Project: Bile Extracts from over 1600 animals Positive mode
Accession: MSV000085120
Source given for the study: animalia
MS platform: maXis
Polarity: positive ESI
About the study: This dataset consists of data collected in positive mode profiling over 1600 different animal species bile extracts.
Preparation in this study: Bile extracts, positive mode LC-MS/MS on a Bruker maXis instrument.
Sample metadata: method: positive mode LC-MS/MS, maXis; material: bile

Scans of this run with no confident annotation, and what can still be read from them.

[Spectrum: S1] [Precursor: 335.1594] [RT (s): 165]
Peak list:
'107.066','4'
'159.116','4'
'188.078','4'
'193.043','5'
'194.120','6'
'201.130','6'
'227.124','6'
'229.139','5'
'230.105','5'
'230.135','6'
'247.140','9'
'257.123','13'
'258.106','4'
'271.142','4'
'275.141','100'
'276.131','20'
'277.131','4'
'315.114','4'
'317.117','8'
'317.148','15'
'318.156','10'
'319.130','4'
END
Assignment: Losses from the precursor: H2O to 317.148. Assigned ions: 319.130 C16H19N2O5+, 317.148 C17H21N2O4+, 275.141 C15H19N2O3+, 271.142 C16H19N2O2+, 159.116 C12H15+. Best ion formula, uncertain: C17H23N2O5+.

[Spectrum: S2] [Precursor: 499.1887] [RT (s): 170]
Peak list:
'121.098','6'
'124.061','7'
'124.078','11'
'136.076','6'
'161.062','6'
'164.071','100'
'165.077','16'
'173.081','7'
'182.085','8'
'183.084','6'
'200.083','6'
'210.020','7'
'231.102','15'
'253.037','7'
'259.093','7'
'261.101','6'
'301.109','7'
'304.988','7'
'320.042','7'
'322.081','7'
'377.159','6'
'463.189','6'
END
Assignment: Formula candidates: C26H31N2O6S+, score 0.14. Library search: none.

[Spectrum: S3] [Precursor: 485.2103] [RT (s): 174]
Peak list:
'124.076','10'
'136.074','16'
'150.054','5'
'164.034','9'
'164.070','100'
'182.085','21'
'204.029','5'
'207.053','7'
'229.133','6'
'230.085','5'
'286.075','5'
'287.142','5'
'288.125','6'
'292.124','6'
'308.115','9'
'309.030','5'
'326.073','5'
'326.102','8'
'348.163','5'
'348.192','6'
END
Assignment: Formula candidates: C26H33N2O5S+, score 0.10. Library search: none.

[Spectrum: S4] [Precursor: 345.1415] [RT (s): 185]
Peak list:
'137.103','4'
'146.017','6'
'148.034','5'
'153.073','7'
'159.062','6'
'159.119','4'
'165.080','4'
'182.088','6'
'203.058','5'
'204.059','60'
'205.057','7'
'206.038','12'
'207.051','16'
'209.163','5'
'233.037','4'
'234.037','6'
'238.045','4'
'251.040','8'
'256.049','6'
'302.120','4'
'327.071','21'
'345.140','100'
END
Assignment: Best ion formula, uncertain: C16H22N2NaO5+. This ion alone may not settle the call.

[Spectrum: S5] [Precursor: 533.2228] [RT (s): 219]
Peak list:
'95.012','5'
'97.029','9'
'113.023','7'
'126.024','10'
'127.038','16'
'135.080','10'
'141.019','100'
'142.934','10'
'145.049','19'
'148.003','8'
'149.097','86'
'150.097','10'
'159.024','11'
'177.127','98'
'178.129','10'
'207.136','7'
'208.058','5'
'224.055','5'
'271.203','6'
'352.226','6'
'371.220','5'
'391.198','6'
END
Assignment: Fragment formulas: 177.127 C12H17O+, 149.097 C10H13O+, 145.049 C6H9O4+, 141.019 C6H5O4+, 135.080 C9H11O+, 127.038 C6H7O3+. Best ion formula, uncertain: C24H37O13+.

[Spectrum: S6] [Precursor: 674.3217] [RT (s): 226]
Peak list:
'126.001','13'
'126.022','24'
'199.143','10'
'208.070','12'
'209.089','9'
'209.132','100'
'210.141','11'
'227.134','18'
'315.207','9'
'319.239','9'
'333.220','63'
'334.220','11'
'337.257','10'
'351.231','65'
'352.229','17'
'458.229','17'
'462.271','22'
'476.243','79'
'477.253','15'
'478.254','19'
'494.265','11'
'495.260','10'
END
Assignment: Assigned ions: 462.271 C22H40NO9+, 319.239 C24H31+, 315.207 C24H27+, 209.132 C16H17+, 126.022 C2H8NO3S+. Best ion formula, uncertain: C32H52NO12S+.
Possible structures for C32H51NO12S [M+H]+ (probability): CC(CCC(=O)NCCS(=O)(=O)O)C1CCC2C3C(O)CC4=CC(=O)CCC4(C)C3CC(OC3OC(CO)C(O)C(O)C3O)C12C (in silico): 0.08; CC(CCC(=O)NCCS(=O)(=O)O)C1CCC2C3C(OC4OC(CO)C(O)C(O)C4O)CC4=CC(=O)CCC4(C)C3CC(O)C12C (in silico): 0.04; something else: 0.88

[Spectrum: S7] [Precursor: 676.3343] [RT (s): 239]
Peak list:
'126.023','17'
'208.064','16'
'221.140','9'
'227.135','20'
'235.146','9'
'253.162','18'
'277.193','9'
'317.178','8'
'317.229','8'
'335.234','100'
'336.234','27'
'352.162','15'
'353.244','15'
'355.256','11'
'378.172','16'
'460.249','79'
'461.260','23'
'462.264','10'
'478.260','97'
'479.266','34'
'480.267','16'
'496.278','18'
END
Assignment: Peaks explained: 496.278 C22H42NO11+, 335.234 C24H31O+. Likely formula C32H53NO12S ([M+H]+, ion C32H54NO12S+). Class: Steroids and steroid derivatives.

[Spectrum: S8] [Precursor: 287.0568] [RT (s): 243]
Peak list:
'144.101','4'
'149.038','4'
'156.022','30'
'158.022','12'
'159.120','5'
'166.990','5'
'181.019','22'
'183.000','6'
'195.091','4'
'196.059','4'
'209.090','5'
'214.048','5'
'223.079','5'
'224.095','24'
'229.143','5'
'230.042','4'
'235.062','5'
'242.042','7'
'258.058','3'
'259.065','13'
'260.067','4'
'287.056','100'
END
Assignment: Fragment formulas: 259.065 C14H12ClN2O+, 195.091 C13H11N2+, 166.990 C8H4ClO2+, 156.022 C7H7ClNO+. Best ion formula, uncertain: C15H12ClN2O2+.

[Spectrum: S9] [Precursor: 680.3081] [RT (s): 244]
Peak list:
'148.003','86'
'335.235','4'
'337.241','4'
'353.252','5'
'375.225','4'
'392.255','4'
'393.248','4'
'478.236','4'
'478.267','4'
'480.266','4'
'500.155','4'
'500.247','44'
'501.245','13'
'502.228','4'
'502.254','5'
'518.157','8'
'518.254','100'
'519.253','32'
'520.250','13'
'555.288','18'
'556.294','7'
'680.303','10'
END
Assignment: Losses from the precursor: C6H10O5 to 518.254, C6H12O6 to 500.247. Best ion formula, uncertain: C32H51NNaO11S+.

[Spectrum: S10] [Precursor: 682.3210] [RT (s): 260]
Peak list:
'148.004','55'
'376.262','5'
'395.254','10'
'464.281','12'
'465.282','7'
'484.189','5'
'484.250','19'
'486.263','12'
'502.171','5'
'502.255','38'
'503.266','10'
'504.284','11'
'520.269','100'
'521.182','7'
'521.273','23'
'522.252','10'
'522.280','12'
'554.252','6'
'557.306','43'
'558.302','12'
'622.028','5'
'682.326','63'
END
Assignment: Losses from the precursor: C6H10O5 to 520.269, C6H12O6 to 502.255. Likely formula C32H53NO11S ([M+Na]+, ion C32H53NNaO11S+).
Possible structures for C32H53NO11S [M+Na]+ (probability): CC(CCC(=O)NCCS(=O)(=O)O)C1CCC2C3C(=O)CC4CC(OC5OC(CO)C(O)C(O)C5O)CCC4(C)C3CCC12C (in silico): 0.14; CC(CCC(=O)NCCS(=O)(=O)O)C1CCC2C3C(OC4OC(CO)C(O)C(O)C4O)CC4CC(=O)CCC4(C)C3CCC12C (in silico): 0.04; something else: 0.82

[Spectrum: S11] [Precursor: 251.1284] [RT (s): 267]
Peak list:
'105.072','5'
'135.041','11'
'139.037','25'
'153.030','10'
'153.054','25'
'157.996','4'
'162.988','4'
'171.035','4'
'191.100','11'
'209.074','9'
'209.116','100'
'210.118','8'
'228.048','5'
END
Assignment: Formula candidates: C14H19O4+, score 0.53. The first would be C14H18O4 as [M+H]+. Assuming C14H19O4+: fragment formulas: 209.116 C12H17O3+, 153.054 C8H9O3+. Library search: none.

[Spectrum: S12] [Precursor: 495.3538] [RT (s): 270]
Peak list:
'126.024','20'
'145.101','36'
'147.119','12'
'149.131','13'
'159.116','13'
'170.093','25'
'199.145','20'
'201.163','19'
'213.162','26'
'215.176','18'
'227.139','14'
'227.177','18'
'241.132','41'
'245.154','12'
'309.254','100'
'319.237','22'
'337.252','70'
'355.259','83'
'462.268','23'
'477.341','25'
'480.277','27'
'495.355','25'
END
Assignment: Losses from the precursor: H2O to 477.341. Formula candidates: C26H47N4O5+, score 0.35; C31H47N2O3+, score 0.13. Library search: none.

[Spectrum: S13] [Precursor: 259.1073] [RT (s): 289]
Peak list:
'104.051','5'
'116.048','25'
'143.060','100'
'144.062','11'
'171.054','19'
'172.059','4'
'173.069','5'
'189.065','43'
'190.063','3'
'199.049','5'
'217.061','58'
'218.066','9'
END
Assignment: Losses from the precursor: C3H6 to 217.061. Peaks explained: 217.061 C11H9N2O3+, 189.065 C10H9N2O2+, 173.069 C10H9N2O+, 171.054 C10H7N2O+, 143.060 C9H7N2+, 116.048 C8H6N+. Best ion formula, uncertain: C14H15N2O3+.

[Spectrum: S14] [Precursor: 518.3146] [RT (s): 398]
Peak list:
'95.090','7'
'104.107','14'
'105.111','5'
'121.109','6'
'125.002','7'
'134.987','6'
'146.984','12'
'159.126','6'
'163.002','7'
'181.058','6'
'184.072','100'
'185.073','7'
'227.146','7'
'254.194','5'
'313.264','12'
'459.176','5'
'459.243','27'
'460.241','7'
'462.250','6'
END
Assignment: Losses from the precursor: C3H9N to 459.243. Composition C24H50NNaO7P+; not identified further. Class: Glycerophospholipids. This scan alone may not settle the call.

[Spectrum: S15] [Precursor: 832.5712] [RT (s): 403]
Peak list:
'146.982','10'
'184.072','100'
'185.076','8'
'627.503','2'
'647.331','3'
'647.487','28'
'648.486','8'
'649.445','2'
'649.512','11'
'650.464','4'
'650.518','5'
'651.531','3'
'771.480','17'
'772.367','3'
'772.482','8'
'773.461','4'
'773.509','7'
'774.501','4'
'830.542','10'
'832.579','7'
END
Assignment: Best ion formula, uncertain: C46H82NNaO8P+. What was isolated is the M+2 isotope of that ion.
